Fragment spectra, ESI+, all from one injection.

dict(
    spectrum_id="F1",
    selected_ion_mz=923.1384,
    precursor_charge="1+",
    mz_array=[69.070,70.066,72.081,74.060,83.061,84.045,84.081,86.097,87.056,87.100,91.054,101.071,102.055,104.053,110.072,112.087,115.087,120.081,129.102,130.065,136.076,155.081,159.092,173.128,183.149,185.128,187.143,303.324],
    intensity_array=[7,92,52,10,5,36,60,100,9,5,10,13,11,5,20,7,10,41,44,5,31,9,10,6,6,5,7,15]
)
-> By mass alone: 136.076 C8H10NO+, 129.102 C6H13N2O+, 120.081 C8H10N+, 115.087 C5H11N2O+, 112.087 C5H10N3+, 110.072 C5H8N3+, 102.055 C4H8NO2+, 101.071 C4H9N2O+, 91.054 C7H7+, 87.056 C3H7N2O+, 86.097 C5H12N+, 84.081 C5H10N+, 84.045 C4H6NO+, 74.060 C3H8NO+, 72.081 C4H10N+, 70.066 C4H8N+, 69.070 C5H9+. Formula: undetermined. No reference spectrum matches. Retention time: 578 s.

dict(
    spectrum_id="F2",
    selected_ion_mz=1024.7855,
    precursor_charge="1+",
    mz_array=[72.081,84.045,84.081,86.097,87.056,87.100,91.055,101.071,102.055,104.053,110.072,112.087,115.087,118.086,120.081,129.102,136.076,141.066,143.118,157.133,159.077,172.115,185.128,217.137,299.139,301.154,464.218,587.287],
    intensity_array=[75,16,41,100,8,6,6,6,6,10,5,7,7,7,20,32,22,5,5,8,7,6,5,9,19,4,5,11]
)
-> By mass alone: 159.077 C6H11N2O3+, 136.076 C8H10NO+, 129.102 C6H13N2O+, 120.081 C8H10N+, 118.086 C5H12NO2+, 115.087 C5H11N2O+, 112.087 C5H10N3+, 102.055 C4H8NO2+, 101.071 C4H9N2O+, 91.055 C7H7+, 87.056 C3H7N2O+, 86.097 C5H12N+, 84.081 C5H10N+, 84.045 C4H6NO+, 72.081 C4H10N+. Formula: undetermined. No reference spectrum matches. Retention time: 581 s.

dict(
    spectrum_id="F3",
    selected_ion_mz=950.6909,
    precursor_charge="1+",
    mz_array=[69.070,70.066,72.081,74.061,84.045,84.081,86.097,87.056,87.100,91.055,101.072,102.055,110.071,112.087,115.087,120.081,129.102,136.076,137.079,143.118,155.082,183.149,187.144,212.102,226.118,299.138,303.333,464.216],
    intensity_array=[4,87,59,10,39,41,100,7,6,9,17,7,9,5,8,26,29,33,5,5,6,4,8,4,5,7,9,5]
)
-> By mass alone: 155.082 C7H11N2O2+, 143.118 C7H15N2O+, 136.076 C8H10NO+, 129.102 C6H13N2O+, 120.081 C8H10N+, 115.087 C5H11N2O+, 112.087 C5H10N3+, 110.071 C5H8N3+, 102.055 C4H8NO2+, 101.072 C4H9N2O+, 91.055 C7H7+, 87.056 C3H7N2O+, 86.097 C5H12N+, 84.081 C5H10N+, 84.045 C4H6NO+, 74.061 C3H8NO+, 72.081 C4H10N+, 70.066 C4H8N+. Formula: undetermined. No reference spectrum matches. Retention time: 584 s.

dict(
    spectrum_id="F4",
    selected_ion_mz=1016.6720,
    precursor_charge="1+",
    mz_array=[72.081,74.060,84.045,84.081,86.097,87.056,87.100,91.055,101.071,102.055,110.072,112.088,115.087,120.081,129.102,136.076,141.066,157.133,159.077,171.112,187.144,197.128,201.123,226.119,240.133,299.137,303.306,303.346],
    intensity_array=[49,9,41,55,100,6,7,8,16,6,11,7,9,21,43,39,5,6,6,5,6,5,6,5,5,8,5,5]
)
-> By mass alone: 129.102 C6H13N2O+, 120.081 C8H10N+, 115.087 C5H11N2O+, 112.088 C5H10N3+, 110.072 C5H8N3+, 102.055 C4H8NO2+, 101.071 C4H9N2O+, 91.055 C7H7+, 87.056 C3H7N2O+, 86.097 C5H12N+, 84.081 C5H10N+, 84.045 C4H6NO+, 74.060 C3H8NO+, 72.081 C4H10N+. Formula: undetermined. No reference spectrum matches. Retention time: 584 s.

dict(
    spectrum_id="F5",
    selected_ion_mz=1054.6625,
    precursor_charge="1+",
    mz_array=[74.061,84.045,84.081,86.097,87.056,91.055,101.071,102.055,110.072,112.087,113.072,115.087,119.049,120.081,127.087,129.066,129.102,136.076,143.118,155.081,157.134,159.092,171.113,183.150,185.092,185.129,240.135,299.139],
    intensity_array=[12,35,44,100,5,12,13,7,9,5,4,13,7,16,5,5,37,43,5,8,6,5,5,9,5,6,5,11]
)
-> By mass alone: 171.113 C8H15N2O2+, 157.134 C8H17N2O+, 143.118 C7H15N2O+, 136.076 C8H10NO+, 129.102 C6H13N2O+, 120.081 C8H10N+, 119.049 C8H7O+, 115.087 C5H11N2O+, 110.072 C5H8N3+, 102.055 C4H8NO2+, 101.071 C4H9N2O+, 91.055 C7H7+, 87.056 C3H7N2O+, 86.097 C5H12N+, 84.081 C5H10N+, 84.045 C4H6NO+, 74.061 C3H8NO+. Formula: undetermined. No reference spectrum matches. Retention time: 584 s.

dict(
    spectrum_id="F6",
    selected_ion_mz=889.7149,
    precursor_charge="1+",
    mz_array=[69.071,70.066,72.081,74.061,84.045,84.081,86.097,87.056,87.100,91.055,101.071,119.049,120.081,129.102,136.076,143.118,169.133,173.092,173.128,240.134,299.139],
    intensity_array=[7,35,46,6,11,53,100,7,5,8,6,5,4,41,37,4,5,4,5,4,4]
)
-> By mass alone: 136.076 C8H10NO+, 129.102 C6H13N2O+, 101.071 C4H9N2O+, 91.055 C7H7+, 87.056 C3H7N2O+, 86.097 C5H12N+, 84.081 C5H10N+, 84.045 C4H6NO+, 74.061 C3H8NO+, 72.081 C4H10N+, 70.066 C4H8N+, 69.071 C5H9+. Formula: undetermined. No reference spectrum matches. Retention time: 587 s.

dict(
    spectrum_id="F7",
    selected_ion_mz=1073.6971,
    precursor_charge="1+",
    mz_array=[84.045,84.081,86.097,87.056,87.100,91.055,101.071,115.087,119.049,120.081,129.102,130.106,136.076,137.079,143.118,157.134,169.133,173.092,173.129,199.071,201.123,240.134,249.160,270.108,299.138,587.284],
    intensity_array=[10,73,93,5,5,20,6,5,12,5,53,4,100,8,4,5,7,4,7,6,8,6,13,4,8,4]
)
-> By mass alone: 173.129 C8H17N2O2+, 136.076 C8H10NO+, 129.102 C6H13N2O+, 120.081 C8H10N+, 115.087 C5H11N2O+, 101.071 C4H9N2O+, 91.055 C7H7+, 87.056 C3H7N2O+, 86.097 C5H12N+, 84.081 C5H10N+, 84.045 C4H6NO+. Formula: undetermined. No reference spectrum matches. Retention time: 587 s.

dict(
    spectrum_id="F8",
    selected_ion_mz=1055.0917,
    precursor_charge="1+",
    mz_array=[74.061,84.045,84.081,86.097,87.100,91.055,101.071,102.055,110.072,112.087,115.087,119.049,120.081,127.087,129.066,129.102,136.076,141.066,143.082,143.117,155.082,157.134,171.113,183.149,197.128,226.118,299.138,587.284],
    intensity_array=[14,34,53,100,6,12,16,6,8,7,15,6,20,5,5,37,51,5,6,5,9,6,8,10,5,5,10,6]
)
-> By mass alone: 157.134 C8H17N2O+, 155.082 C7H11N2O2+, 143.082 C6H11N2O2+, 141.066 C6H9N2O2+, 136.076 C8H10NO+, 129.102 C6H13N2O+, 120.081 C8H10N+, 119.049 C8H7O+, 115.087 C5H11N2O+, 112.087 C5H10N3+, 110.072 C5H8N3+, 102.055 C4H8NO2+, 101.071 C4H9N2O+, 91.055 C7H7+, 86.097 C5H12N+, 84.081 C5H10N+, 84.045 C4H6NO+. Formula: undetermined. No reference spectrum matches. Retention time: 587 s.

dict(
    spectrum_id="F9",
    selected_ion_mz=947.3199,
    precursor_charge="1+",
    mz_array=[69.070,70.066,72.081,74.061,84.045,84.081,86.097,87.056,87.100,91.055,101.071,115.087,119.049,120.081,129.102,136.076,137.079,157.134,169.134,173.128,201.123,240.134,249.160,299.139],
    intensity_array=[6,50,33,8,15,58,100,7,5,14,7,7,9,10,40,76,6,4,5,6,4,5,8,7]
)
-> By mass alone: 136.076 C8H10NO+, 129.102 C6H13N2O+, 120.081 C8H10N+, 115.087 C5H11N2O+, 101.071 C4H9N2O+, 91.055 C7H7+, 87.056 C3H7N2O+, 86.097 C5H12N+, 84.081 C5H10N+, 84.045 C4H6NO+, 74.061 C3H8NO+, 72.081 C4H10N+, 70.066 C4H8N+, 69.070 C5H9+. Formula: undetermined. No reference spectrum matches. Retention time: 588 s.

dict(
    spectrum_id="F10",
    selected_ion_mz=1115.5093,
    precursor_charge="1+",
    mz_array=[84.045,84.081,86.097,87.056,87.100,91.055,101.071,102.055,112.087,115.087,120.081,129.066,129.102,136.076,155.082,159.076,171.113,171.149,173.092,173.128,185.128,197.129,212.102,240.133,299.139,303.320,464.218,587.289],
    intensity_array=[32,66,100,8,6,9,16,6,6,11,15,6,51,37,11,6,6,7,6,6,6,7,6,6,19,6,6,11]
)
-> By mass alone: 155.082 C7H11N2O2+, 136.076 C8H10NO+, 129.102 C6H13N2O+, 120.081 C8H10N+, 115.087 C5H11N2O+, 112.087 C5H10N3+, 102.055 C4H8NO2+, 101.071 C4H9N2O+, 91.055 C7H7+, 87.056 C3H7N2O+, 86.097 C5H12N+, 84.081 C5H10N+, 84.045 C4H6NO+. Formula: undetermined. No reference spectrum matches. Retention time: 589 s.

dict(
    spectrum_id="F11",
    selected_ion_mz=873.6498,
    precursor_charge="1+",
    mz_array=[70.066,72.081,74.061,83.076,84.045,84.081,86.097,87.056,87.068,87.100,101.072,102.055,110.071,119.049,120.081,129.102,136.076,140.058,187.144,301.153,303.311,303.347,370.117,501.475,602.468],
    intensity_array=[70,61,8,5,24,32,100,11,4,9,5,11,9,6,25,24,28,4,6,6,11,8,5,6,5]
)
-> By mass alone: 136.076 C8H10NO+, 129.102 C6H13N2O+, 120.081 C8H10N+, 110.071 C5H8N3+, 102.055 C4H8NO2+, 101.072 C4H9N2O+, 87.056 C3H7N2O+, 86.097 C5H12N+, 84.081 C5H10N+, 84.045 C4H6NO+, 74.061 C3H8NO+, 72.081 C4H10N+, 70.066 C4H8N+. Formula: undetermined. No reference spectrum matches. Retention time: 589 s.

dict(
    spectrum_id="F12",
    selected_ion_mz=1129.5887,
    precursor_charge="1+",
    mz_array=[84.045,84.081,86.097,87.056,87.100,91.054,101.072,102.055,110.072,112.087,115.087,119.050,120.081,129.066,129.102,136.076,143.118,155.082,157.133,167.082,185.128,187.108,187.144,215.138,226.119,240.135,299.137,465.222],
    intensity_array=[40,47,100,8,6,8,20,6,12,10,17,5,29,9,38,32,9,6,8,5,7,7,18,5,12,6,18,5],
    assignment=["C4H6NO+","C5H10N+","C5H12N+","C3H7N2O+","","C7H7+","C4H9N2O+","C4H8NO2+","C5H8N3+","C5H10N3+","C5H11N2O+","C8H7O+","C8H10N+","C5H9N2O2+","C6H13N2O+","C8H10NO+","C7H15N2O+","C7H11N2O2+","C8H17N2O+","C8H11N2O2+","C9H17N2O2+","C8H15N2O3+","C9H19N2O2+","","C10H16N3O3+","C11H18N3O3+","C13H15N8O+",""]
)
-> Best ion formula, uncertain: C52H81N12O16+. Retention time: 589 s.

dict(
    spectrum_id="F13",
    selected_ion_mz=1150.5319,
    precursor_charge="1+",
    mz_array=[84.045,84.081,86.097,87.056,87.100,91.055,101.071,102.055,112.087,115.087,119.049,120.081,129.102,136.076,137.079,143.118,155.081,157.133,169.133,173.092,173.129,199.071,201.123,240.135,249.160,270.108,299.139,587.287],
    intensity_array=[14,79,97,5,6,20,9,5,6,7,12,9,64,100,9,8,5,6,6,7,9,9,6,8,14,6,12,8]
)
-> By mass alone: 173.129 C8H17N2O2+, 136.076 C8H10NO+, 129.102 C6H13N2O+, 120.081 C8H10N+, 115.087 C5H11N2O+, 112.087 C5H10N3+, 101.071 C4H9N2O+, 91.055 C7H7+, 87.056 C3H7N2O+, 86.097 C5H12N+, 84.081 C5H10N+, 84.045 C4H6NO+. Formula: undetermined. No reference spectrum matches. Retention time: 593 s.

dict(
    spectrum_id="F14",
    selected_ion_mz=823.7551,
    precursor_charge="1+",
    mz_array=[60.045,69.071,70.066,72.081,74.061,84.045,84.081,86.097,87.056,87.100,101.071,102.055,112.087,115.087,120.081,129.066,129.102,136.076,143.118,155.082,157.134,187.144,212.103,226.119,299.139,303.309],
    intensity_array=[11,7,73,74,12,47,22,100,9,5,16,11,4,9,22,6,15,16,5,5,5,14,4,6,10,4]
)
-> By mass alone: 136.076 C8H10NO+, 129.102 C6H13N2O+, 129.066 C5H9N2O2+, 120.081 C8H10N+, 115.087 C5H11N2O+, 102.055 C4H8NO2+, 101.071 C4H9N2O+, 87.056 C3H7N2O+, 86.097 C5H12N+, 84.081 C5H10N+, 84.045 C4H6NO+, 74.061 C3H8NO+, 72.081 C4H10N+, 70.066 C4H8N+. Formula: undetermined. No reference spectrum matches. Retention time: 593 s.

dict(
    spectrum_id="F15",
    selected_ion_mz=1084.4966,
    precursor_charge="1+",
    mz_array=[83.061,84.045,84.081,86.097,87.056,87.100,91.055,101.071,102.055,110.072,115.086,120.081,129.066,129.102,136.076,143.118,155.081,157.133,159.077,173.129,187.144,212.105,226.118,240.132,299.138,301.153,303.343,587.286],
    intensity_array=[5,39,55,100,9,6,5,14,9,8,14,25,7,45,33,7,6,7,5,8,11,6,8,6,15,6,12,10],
    assignment=["C4H7N2+","C4H6NO+","C5H10N+","C5H12N+","C3H7N2O+","","C7H7+","C4H9N2O+","C4H8NO2+","C5H8N3+","C5H11N2O+","C8H10N+","C5H9N2O2+","C6H13N2O+","C8H10NO+","C7H15N2O+","C7H11N2O2+","C8H17N2O+","C6H11N2O3+","C8H17N2O2+","C9H19N2O2+","C9H19KNO2+","","","","","",""]
)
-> [M+K]+ of C50H71N13O12; probably Angiotensin ii, CCC(C)C(NC(=O)C(Cc1ccc(O)cc1)NC(=O)C(NC(=O)C(CCCNC(=N)N)NC(=O)C(N)CC(=O)O)C(C)C)C(=O)NC(Cc1cnc[nH]1)C(=O)N1CCCC1C(=O)NC(Cc1ccccc1)C(=O)O or a near isomer. Retention time: 593 s.
Possible structures for C50H71N13O12 [M+K]+ (probability): 38% Angiotensin ii, CCC(C)C(NC(=O)C(Cc1ccc(O)cc1)NC(=O)C(NC(=O)C(CCCNC(=N)N)NC(=O)C(N)CC(=O)O)C(C)C)C(=O)NC(Cc1cnc[nH]1)C(=O)N1CCCC1C(=O)NC(Cc1ccccc1)C(=O)O; 62% something else

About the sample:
Source: Nostoc sp. PCC 7120
Instrument: Q Exactive HF
Extract: methanol-water (4:1)
Material: cell pellet
Method: C18 reverse phase, positive ESI, Q Exactive HF
Project: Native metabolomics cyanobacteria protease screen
